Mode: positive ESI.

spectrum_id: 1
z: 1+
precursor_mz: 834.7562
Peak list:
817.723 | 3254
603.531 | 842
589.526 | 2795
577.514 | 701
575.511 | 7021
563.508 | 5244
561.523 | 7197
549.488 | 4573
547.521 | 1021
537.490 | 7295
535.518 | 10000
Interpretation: Composition C52H100NO6+; not identified further. This scan alone may not settle the call. RT = 27.4 min

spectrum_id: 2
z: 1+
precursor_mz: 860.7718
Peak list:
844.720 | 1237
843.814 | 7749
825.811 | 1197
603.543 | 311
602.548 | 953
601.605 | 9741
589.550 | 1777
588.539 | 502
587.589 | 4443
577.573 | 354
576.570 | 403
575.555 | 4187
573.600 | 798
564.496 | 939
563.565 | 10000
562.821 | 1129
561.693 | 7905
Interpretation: Best ion formula, uncertain: C54H102NO6+. RT = 27.5 min

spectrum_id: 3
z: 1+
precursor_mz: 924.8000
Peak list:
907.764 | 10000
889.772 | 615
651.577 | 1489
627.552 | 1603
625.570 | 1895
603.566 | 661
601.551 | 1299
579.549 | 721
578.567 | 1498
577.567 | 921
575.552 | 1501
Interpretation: Composition C59H106NO6+; not identified further. This scan alone may not settle the call. RT = 27.5 min

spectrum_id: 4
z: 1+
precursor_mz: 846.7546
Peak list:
829.749 | 6455
811.765 | 2297
605.505 | 467
603.583 | 584
601.551 | 599
577.561 | 2089
575.536 | 1825
573.533 | 8384
551.506 | 10000 [C35H67O4+]
549.531 | 2482
547.487 | 1317
523.506 | 1343
313.258 | 542
261.220 | 574
243.199 | 347
Interpretation: Best ion formula, uncertain: C53H100NO6+. RT = 27.5 min

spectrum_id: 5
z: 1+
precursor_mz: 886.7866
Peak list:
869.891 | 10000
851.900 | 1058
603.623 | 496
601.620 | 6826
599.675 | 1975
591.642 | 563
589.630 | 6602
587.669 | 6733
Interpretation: Best ion formula, uncertain: C56H104NO6+. RT = 27.5 min

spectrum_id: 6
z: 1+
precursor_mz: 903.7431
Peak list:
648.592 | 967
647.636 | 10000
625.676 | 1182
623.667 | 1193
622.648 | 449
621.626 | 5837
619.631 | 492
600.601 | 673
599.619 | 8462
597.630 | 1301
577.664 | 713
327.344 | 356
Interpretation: Composition C57H100NaO6+; not identified further. This scan alone may not settle the call. RT = 27.6 min

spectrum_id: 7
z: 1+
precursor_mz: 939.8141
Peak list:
854.739 | 4110 [C58H96NO3+ (CH11NO3 lost)]
754.975 | 1258
642.557 | 2565
640.530 | 1494 [C41H70NO4+]
607.508 | 1450
593.551 | 1825 [C38H73O4+]
571.553 | 2684
522.703 | 1319
520.435 | 1279
516.156 | 1329
434.059 | 1353
303.843 | 1270
291.232 | 10000 [C19H31O2+]
286.087 | 1281
279.944 | 1382
189.221 | 1500
121.101 | 3188 [C9H13+]
107.085 | 1789 [C8H11+]
104.120 | 1171
95.085 | 4356 [C7H11+]
94.011 | 1222
91.055 | 1313 [C7H7+]
Interpretation: Best ion formula, uncertain: C59H107N2O6+. Another ion of the same compound would help confirm this. RT = 27.6 min

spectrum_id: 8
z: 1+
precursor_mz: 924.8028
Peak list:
907.802 | 9546 [C59H105NO5+•]
889.850 | 580
651.572 | 1700 [C44H75O3+]
627.546 | 568
625.536 | 3975
623.548 | 518
603.572 | 10000 [C40H75O3+]
601.643 | 811
577.552 | 1609
339.317 | 359
313.250 | 313
287.228 | 491
Interpretation: Composition C59H106NO6+; not identified further. This scan alone may not settle the call. RT = 27.6 min

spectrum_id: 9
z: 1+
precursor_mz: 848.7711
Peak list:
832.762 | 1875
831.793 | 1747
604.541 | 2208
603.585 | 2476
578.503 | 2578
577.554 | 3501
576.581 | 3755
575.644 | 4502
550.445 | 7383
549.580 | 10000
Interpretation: Composition C53H102NO6+; not identified further. This scan alone may not settle the call. RT = 27.7 min

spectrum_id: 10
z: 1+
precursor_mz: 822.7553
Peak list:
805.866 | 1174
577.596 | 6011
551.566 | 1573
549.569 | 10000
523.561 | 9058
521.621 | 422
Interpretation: Composition C51H100NO6+; not identified further. This scan alone may not settle the call. RT = 27.7 min

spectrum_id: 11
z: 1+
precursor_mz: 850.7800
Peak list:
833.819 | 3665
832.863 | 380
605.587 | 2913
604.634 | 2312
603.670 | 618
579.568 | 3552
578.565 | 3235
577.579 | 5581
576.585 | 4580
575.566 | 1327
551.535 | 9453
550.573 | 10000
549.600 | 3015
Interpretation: Best ion formula, uncertain: C53H102NO6+. The selected precursor is its M+2 isotope peak. RT = 27.7 min

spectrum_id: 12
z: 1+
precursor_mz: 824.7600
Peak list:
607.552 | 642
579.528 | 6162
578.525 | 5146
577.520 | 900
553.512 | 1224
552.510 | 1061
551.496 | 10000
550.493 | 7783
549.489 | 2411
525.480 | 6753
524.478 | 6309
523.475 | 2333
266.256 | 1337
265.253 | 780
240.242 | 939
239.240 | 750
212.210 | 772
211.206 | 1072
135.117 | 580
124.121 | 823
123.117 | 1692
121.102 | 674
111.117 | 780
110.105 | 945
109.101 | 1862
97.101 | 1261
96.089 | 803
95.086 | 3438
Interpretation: Best ion formula, uncertain: C51H100NO6+. The selected precursor is its M+2 isotope peak. RT = 27.7 min

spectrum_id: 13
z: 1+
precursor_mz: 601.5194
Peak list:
601.521 | 10000 [C39H69O4+ precursor]
545.495 | 900 [C36H65O3+ (C3H4O lost)]
527.485 | 581 [C36H63O2+ (C3H6O2 lost)]
265.253 | 1844 [C18H33O+]
263.238 | 2490 [C18H31O+]
247.243 | 1068 [C18H31+]
245.227 | 805 [C18H29+]
175.149 | 854 [C13H19+]
165.164 | 596 [C12H21+]
163.149 | 1237 [C12H19+]
161.133 | 883 [C12H17+]
153.128 | 531 [C10H17O+]
151.149 | 858 [C11H19+]
149.133 | 2056 [C11H17+]
147.118 | 974 [C11H15+]
137.133 | 1316 [C10H17+]
135.117 | 3459 [C10H15+]
133.102 | 979 [C10H13+]
123.117 | 2656 [C9H15+]
121.102 | 3752 [C9H13+]
119.086 | 679 [C9H11+]
111.117 | 994 [C8H15+]
109.101 | 4543 [C8H13+]
107.086 | 1678 [C8H11+]
105.070 | 492 [C8H9+]
97.101 | 2107 [C7H13+]
95.086 | 6768 [C7H11+]
93.070 | 1660 [C7H9+]
Interpretation: Best ion formula, uncertain: C39H69O4+. RT = 27.7 min

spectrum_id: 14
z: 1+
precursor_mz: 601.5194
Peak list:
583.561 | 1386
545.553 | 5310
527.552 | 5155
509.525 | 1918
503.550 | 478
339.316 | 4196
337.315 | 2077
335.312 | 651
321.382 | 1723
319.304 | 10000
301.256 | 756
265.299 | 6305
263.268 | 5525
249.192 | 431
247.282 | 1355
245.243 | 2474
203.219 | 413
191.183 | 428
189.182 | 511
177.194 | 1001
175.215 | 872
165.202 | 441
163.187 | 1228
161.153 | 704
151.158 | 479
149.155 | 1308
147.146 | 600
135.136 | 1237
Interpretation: Best ion formula, uncertain: C39H69O4+. RT = 27.7 min

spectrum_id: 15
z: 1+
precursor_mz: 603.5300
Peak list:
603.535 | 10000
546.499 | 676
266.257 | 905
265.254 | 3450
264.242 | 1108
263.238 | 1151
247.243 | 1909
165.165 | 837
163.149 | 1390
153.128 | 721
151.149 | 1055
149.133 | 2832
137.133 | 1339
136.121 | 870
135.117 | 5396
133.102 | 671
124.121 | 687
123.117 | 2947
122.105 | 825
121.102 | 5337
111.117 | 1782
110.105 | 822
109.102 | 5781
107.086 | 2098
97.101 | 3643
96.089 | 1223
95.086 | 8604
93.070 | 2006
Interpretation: Fragments with one fitting formula: 165.165 C12H21+, 163.149 C12H19+, 153.128 C10H17O+, 151.149 C11H19+, 149.133 C11H17+, 137.133 C10H17+, 135.117 C10H15+, 133.102 C10H13+, 123.117 C9H15+, 121.102 C9H13+, 111.117 C8H15+, 109.102 C8H13+, 107.086 C8H11+, 97.101 C7H13+, 95.086 C7H11+, 93.070 C7H9+. Formula candidates: C34H71N2O6+ (87% of fragment height). RT = 27.8 min

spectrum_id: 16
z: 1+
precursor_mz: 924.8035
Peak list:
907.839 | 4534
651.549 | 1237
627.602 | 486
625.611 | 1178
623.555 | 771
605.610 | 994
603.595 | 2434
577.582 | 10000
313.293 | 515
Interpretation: Best ion formula, uncertain: C59H106NO6+. This scan alone may not settle the call. RT = 27.8 min

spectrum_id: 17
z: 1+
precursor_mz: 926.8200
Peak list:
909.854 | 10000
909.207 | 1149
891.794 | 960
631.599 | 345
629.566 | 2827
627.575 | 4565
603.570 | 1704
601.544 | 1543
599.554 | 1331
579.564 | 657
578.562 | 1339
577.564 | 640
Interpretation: Composition C59H108NO6+; not identified further. This scan alone may not settle the call. RT = 27.8 min

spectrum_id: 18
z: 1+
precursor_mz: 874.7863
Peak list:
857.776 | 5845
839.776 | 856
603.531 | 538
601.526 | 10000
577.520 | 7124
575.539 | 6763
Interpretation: Best ion formula, uncertain: C55H104NO6+. RT = 27.8 min

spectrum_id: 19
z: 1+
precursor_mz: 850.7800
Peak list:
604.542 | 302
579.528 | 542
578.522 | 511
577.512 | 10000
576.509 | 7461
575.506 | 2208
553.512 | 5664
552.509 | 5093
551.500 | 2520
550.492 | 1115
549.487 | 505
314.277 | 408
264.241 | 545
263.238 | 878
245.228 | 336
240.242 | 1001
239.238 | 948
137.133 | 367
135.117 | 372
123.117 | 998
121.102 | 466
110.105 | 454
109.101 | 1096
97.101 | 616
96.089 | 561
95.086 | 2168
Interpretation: Composition C53H102NO6+; not identified further. The selected precursor is its M+2 isotope peak. RT = 27.8 min

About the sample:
Instrument: LTQ Velos ETD
Sample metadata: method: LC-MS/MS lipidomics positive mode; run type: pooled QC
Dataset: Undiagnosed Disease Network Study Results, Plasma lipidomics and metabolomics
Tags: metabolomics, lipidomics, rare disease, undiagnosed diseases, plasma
